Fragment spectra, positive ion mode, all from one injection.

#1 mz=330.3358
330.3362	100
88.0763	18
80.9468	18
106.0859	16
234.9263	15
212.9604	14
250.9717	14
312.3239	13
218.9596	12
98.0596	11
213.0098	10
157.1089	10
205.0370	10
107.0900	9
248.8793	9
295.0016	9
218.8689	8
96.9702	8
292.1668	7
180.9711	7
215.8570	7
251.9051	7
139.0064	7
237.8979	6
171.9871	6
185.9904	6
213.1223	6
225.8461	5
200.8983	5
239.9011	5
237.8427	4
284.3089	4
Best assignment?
Tentative composition C20H44NO2+. Retention time: 5.8 min.

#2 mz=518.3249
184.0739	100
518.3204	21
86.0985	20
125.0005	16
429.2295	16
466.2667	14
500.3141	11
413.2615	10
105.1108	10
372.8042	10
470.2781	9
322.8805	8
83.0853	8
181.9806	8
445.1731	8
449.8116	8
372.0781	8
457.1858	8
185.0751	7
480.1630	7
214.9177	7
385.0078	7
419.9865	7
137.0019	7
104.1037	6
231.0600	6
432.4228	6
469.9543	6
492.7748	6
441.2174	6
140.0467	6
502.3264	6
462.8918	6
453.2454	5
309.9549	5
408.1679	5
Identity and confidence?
Tentatively the lipid LPC 18:3 (C26H48NO7P, [M+H]+). Retention time: 5.7 min.
Peak formulas, by exact mass: 518.3204: C26H49NO7P+ precursor; 500.3141: C26H47NO6P+ (loss of H2O); 429.2295: C21H36NO6P+•; 184.0739: C5H15NO4P+; 140.0467: C3H11NO3P+; 125.0005: C2H6O4P+; 83.0853: C6H11+

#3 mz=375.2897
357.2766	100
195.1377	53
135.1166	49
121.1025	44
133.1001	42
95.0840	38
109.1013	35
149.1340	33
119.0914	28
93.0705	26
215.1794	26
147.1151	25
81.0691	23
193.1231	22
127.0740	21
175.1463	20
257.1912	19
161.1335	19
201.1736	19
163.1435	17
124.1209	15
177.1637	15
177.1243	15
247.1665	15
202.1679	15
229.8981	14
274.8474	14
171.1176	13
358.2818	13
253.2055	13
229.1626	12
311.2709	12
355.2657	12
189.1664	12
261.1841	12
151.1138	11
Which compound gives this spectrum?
[M+H-H2O]+ of C24H40O4; probably ChenoDeoxyCholic acid, CC(CCC(=O)O)C1CCC2C3C(O)CC4CC(O)CCC4(C)C3CCC12C or a near isomer. Retention time: 5.8 min.

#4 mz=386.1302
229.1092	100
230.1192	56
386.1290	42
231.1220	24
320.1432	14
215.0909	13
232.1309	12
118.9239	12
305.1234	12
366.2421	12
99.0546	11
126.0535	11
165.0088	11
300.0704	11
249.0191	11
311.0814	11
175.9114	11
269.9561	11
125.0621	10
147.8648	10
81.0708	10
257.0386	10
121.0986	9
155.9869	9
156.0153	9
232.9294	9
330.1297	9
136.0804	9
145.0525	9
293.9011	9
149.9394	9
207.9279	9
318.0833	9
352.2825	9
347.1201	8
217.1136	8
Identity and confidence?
The ion is C18H20N5O3S+. This scan alone may not settle the call. Retention time: 5.0 min.

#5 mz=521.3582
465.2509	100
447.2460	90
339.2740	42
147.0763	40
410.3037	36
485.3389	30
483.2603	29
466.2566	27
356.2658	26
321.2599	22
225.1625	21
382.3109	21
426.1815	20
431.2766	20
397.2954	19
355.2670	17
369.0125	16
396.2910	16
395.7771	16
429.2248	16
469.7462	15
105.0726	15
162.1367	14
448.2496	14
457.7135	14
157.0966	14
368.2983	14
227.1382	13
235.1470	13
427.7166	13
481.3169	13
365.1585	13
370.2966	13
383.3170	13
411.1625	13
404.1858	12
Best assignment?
Tentative composition C29H49N2O6+. Some main peaks are unassigned, so the spectrum may be mixed. Retention time: 5.0 min.

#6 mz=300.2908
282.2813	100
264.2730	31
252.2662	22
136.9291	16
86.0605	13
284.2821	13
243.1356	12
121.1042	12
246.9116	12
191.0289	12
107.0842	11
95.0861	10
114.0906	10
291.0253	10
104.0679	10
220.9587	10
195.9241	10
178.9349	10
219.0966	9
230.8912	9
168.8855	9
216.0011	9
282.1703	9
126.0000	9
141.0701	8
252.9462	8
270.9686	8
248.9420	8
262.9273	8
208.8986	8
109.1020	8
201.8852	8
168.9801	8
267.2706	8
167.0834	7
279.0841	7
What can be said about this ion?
The ion is C18H38NO2+. Retention time: 5.4 min.

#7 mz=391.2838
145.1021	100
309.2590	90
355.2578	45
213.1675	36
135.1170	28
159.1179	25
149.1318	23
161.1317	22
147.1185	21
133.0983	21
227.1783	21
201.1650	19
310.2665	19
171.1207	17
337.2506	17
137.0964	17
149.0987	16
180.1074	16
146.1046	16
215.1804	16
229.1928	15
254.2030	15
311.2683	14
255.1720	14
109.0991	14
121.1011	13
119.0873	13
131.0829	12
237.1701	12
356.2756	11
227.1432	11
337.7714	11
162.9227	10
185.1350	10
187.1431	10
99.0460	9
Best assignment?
[M+H]+ of C24H38O4; best candidate, uncertain: 12-Ketolithocholic acid, CC(CCC(=O)O)C1CCC2C3CCC4CC(O)CCC4(C)C3CC(=O)C12C. Retention time: 5.5 min.

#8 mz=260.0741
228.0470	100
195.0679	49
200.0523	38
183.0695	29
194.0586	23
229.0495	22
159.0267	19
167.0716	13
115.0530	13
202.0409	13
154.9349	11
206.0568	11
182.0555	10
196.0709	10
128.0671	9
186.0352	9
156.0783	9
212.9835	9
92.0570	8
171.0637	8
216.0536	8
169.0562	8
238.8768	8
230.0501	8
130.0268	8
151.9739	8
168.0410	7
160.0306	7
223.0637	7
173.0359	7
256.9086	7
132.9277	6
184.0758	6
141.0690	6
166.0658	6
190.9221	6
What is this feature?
C14H14NO2S+; most likely C14H13NO2S as [M+H]+. No structure assigned. This scan alone may not settle the call. Retention time: 5.6 min.
Peak formulas, by exact mass: 228.0470: C13H10NOS+ (loss of CH4O); 200.0523: C12H10NS+ (loss of C2H4O2); 195.0679: C13H9NO+•; 166.0658: C12H8N+ (loss of C2H6O2S); 159.0267: C10H7S+ (loss of C4H7NO2); 141.0690: C11H9+ (loss of C3H5NO2S)
Chance of each structure for C14H13NO2S [M+H]+: methyl 2-benzyl-4-sulfanylidene-1H-pyridine-3-carboxylate, COC(=O)c1c(Cc2ccccc2)[nH]ccc1=S: 4%; COC(=O)c1sc2c(c1N)CCc1ccccc1-2: 3%; 3,7-dimethoxy-10H-phenothiazine, COc1ccc2c(c1)Sc1cc(OC)ccc1N2: 3%; other: 90%

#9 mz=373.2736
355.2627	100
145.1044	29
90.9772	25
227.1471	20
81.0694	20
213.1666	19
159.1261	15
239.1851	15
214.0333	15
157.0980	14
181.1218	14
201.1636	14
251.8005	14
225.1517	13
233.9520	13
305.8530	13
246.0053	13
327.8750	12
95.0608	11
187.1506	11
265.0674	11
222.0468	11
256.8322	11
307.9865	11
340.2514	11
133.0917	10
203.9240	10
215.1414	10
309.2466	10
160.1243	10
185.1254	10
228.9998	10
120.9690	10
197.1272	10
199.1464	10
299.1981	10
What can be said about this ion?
The ion is C24H37O3+. Some main peaks are unassigned, so the spectrum may be mixed. Retention time: 5.5 min.

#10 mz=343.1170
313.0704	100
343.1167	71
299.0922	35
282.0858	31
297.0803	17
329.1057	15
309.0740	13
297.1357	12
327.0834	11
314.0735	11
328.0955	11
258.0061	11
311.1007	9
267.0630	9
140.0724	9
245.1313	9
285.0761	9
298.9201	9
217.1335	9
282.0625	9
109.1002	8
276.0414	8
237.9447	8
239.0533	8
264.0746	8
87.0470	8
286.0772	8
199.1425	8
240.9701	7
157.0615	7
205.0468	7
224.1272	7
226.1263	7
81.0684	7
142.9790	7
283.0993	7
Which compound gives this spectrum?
C19H19O6+; most likely C19H18O6 as [M+H]+. No structure assigned. Retention time: 5.0 min.
Peak formulas, by exact mass: 343.1167: C19H19O6+ precursor; 328.0955: C18H16O6+•; 313.0704: C17H13O6+ (loss of C2H6); 309.0740: C18H13O5+ (loss of CH6O); 299.0922: C17H15O5+ (loss of C2H4O); 285.0761: C16H13O5+ (loss of C3H6O); 239.0533: C11H11O6+ (loss of C8H8); 109.1002: C8H13+

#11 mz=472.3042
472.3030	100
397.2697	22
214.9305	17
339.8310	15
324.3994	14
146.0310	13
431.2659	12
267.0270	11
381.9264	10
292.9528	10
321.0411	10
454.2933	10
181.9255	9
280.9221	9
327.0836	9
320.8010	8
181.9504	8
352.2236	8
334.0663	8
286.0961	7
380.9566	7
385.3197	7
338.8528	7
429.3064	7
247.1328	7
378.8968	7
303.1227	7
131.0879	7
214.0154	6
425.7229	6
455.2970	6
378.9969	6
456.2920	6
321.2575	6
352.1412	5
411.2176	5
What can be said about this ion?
Tentatively glycodeoxycholic acid, CC(CCC(=O)NCC(=O)O)C1CCC2C3CCC4CC(O)CCC4(C)C3CC(O)C12C or a related isomer (C26H43NO5, [M+Na]+). Retention time: 5.1 min.

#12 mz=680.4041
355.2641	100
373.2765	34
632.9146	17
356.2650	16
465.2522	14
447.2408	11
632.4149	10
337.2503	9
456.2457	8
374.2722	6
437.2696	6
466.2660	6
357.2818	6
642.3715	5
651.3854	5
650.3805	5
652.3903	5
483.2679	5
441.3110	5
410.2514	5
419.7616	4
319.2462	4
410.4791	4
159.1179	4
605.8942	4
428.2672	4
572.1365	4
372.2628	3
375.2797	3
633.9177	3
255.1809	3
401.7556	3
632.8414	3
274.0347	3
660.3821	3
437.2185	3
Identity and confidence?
Tentative composition C36H58NO11+. This scan alone may not settle the call. Retention time: 4.9 min.
Peak formulas, by exact mass: 466.2660: C21H40NO10+; 456.2457: C19H38NO11+; 410.2514: C22H36NO6+; 373.2765: C27H35N+•; 355.2641: C24H35O2+; 337.2503: C24H33O+; 319.2462: C17H35O5+

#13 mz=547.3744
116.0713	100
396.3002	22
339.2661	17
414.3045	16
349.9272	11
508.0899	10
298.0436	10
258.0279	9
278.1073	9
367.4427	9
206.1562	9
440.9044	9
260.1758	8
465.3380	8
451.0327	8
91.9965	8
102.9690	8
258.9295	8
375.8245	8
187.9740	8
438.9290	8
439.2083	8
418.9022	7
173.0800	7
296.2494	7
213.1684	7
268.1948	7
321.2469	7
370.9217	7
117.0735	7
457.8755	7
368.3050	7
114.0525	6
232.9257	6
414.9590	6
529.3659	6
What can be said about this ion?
Tentative composition C31H51N2O6+. Retention time: 5.1 min.
Peak formulas, by exact mass: 529.3659: C31H49N2O5+ (loss of H2O); 414.3045: C29H38N2+•; 173.0800: C8H13O4+; 116.0713: C5H10NO2+

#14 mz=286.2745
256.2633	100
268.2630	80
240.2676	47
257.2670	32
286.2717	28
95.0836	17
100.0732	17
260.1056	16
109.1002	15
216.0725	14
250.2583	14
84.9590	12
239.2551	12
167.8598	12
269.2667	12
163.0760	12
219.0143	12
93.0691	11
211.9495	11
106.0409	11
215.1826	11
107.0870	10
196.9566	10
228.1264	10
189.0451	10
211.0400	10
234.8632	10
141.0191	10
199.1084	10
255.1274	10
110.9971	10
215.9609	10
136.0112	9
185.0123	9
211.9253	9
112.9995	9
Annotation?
C17H36NO2+; most likely C17H35NO2 as [M+H]+. No structure assigned. Retention time: 5.3 min.

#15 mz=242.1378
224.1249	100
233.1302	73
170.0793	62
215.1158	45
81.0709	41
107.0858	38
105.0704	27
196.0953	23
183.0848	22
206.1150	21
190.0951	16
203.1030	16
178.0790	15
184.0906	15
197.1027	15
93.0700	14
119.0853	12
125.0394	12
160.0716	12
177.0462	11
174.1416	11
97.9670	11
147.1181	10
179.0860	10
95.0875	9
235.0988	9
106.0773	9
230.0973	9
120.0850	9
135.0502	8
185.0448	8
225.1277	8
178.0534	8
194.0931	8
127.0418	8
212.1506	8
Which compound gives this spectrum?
Tentative composition C12H20NO4+. This scan alone may not settle the call. Retention time: 4.9 min.

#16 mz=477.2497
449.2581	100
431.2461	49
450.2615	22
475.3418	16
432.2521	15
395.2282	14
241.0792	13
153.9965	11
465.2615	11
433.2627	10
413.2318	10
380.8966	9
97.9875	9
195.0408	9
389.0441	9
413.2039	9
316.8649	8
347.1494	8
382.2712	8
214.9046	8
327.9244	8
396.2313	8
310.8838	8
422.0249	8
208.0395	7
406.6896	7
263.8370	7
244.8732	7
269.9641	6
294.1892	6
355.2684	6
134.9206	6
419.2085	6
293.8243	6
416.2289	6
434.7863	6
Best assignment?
Tentative composition C27H33N4O4+. Retention time: 5.1 min.

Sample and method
Organism: Bacteroides eggerthii
Acquired on: maXis
Preparation in this study: Cultures frozen, freeze-thawed, extracted with methanol, dried and resuspended in 50% methanol with sulfadimethoxine. Thermo UltiMate UPLC, Kinetex polar C18, Bruker maXis HD Q-ToF, positive ESI MS/MS.
Method: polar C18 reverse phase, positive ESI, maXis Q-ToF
Strain: Bacteroides eggerthii 1_2_48FAA
Time: 72 h anaerobic incubation
Medium: fecal culture medium with bile salts
Extract: methanol
Material: bacterial culture
Title: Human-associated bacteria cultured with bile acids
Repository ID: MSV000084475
